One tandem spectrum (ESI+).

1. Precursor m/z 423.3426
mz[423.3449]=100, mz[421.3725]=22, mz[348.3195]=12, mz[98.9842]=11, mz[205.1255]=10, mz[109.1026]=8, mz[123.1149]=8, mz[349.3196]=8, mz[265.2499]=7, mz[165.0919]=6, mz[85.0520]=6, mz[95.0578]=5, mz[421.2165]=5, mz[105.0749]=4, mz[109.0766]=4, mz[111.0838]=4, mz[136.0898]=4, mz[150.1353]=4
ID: Best ion formula, uncertain: C24H48NaO4+. Another ion of the same compound would help confirm this. It comes off at 8.8 min.

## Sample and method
Species: Homo sapiens
Instrument: maXis
Study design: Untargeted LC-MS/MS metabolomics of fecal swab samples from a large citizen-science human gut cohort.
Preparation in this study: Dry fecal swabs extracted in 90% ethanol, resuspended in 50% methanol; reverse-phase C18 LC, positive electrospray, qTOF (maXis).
Sample: extract: 90% ethanol, resuspended in 50% methanol; clinical group: unhealthy (not otherwise specified); material: feces
Project: AmericanGut3K dataset
Keywords: Fecal
